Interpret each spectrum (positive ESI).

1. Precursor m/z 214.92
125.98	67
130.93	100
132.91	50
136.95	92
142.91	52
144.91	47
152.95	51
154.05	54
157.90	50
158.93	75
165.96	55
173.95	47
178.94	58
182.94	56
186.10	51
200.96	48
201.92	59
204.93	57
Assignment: Reads as inorganic or metal-containing ion. (p = 0.65). Observed at 13.3 min.

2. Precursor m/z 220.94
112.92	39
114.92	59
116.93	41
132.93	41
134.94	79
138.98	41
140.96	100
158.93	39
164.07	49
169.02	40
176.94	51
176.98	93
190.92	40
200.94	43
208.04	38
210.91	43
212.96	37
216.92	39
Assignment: Reads as inorganic or metal-containing ion. (p = 0.65). Observed at 13.3 min.

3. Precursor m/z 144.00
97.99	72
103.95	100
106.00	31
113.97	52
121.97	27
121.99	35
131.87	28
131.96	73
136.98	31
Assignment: Reads as inorganic or metal-containing ion. (p = 0.65). Observed at 13.3 min.

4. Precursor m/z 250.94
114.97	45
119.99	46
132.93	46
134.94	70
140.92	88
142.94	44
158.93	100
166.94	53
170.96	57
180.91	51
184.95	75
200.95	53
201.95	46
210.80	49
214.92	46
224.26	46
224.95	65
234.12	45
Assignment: Reads as inorganic or metal-containing ion. (p = 0.65). Observed at 13.3 min.

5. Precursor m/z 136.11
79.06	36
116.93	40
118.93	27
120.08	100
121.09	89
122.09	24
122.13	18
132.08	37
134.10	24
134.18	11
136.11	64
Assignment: Tentative composition C9H14N+. A better scan would help confirm this. Observed at 13.4 min.

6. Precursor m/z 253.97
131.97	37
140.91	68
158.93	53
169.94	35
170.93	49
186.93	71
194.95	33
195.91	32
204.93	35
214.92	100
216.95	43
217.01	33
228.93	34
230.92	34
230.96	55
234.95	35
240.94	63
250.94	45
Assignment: Reads as inorganic or metal-containing ion. (p = 0.65). Observed at 13.4 min.

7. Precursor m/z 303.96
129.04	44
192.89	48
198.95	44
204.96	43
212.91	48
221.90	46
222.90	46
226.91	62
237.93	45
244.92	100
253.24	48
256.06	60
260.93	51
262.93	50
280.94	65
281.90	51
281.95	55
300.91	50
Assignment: Reads as inorganic or metal-containing ion. (p = 0.65). Observed at 13.4 min.

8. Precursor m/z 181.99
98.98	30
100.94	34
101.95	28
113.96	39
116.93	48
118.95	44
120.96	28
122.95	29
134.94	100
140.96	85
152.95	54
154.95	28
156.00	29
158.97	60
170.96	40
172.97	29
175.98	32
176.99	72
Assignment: Reads as inorganic or metal-containing ion. (p = 0.65). Observed at 13.4 min.

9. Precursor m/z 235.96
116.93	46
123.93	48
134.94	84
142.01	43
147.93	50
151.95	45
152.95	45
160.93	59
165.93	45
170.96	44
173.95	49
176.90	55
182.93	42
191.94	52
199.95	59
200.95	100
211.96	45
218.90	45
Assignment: Reads as inorganic or metal-containing ion. (p = 0.65). Observed at 13.4 min.

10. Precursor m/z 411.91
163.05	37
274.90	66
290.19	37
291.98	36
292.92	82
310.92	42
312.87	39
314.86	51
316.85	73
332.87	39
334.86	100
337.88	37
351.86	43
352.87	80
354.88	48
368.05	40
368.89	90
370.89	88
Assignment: Reads as inorganic or metal-containing ion. (p = 0.65). Observed at 13.6 min.

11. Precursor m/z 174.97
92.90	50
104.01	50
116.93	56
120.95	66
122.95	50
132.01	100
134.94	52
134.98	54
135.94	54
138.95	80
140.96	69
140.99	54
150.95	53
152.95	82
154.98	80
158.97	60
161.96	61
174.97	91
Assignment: Reads as inorganic or metal-containing ion. (p = 0.65). Observed at 13.6 min.

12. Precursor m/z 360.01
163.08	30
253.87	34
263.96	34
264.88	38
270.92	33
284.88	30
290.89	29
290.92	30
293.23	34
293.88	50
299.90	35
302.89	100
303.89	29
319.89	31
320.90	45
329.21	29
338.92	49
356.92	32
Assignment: Reads as inorganic or metal-containing ion. (p = 0.65). Observed at 13.7 min.

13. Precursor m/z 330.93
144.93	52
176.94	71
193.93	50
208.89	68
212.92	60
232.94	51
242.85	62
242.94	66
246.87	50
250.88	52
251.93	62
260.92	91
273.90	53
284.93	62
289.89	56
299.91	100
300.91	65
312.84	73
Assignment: Reads as inorganic or metal-containing ion. (p = 0.65). Observed at 13.7 min.

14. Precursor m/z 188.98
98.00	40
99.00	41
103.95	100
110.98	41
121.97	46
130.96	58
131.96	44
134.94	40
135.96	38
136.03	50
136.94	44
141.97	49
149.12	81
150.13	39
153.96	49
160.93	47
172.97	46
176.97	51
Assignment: Reads as inorganic or metal-containing ion. (p = 0.65). Observed at 13.7 min.

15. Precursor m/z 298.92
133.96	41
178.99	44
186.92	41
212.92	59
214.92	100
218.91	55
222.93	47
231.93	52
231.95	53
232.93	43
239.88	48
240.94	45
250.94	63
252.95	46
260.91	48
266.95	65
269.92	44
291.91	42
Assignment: Reads as inorganic or metal-containing ion. (p = 0.65). Observed at 13.8 min.

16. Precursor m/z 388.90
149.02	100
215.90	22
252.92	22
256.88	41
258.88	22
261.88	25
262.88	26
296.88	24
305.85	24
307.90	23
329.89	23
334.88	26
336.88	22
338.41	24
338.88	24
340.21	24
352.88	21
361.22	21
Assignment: Reads as inorganic or metal-containing ion. (p = 0.65). Observed at 13.8 min.

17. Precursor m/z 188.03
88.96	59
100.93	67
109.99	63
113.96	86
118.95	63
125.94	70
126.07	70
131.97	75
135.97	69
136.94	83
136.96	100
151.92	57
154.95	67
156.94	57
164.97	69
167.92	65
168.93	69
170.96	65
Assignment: Reads as inorganic or metal-containing ion. (p = 0.65). Observed at 13.8 min.

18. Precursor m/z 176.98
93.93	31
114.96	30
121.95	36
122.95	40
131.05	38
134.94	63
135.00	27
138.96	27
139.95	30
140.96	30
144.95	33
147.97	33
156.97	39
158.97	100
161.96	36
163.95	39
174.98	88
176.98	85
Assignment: Reads as inorganic or metal-containing ion. (p = 0.65). Observed at 13.8 min.

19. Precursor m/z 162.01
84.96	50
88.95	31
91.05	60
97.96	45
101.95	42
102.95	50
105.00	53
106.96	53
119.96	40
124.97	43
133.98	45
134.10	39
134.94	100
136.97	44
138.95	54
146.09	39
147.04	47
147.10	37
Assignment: Reads as inorganic or metal-containing ion. (p = 0.65). Observed at 13.9 min.

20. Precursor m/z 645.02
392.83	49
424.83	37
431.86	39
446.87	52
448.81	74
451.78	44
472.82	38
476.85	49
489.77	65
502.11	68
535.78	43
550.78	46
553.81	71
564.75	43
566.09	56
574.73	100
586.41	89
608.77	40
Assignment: Reads as inorganic or metal-containing ion. (p = 0.65). Observed at 13.9 min.

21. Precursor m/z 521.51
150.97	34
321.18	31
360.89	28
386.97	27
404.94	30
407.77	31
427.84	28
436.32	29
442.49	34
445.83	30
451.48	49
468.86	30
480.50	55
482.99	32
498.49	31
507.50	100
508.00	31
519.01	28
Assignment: Reads as inorganic or metal-containing ion. (p = 0.65). Observed at 13.9 min.

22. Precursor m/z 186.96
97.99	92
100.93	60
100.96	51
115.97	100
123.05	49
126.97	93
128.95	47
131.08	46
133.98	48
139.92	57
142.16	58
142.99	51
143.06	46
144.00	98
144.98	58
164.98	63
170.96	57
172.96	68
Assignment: Reads as inorganic or metal-containing ion. (p = 0.65). Observed at 13.9 min.

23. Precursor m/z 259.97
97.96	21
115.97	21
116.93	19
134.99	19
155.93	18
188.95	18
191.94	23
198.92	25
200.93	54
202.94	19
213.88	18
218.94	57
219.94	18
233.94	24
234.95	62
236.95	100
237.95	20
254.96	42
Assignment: Reads as inorganic or metal-containing ion. (p = 0.65). Observed at 14.0 min.

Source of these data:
Organism: Homo sapiens
Instrument: maXis
Study design: Longitudinal sputum samples from cystic fibrosis patients were profiled by untargeted LC-MS/MS to see how the sputum metabolome changes through pulmonary exacerbation, treatment and stable periods. The design also examines patient-to-patient variation, including one patient followed over several exacerbations.
Preparation in this study: Sputum extracted sequentially with ethyl acetate then methanol, dried and redissolved in methanol. Bruker maXis qTOF, water/acetonitrile gradient with 0.1% formic acid, 840 s run, positive ion data-dependent MS/MS.
This injection: material: sputum; clinical group: cystic fibrosis; method: Bruker maXis qTOF, positive mode, LC-MS/MS; extract: ethyl acetate then methanol
Data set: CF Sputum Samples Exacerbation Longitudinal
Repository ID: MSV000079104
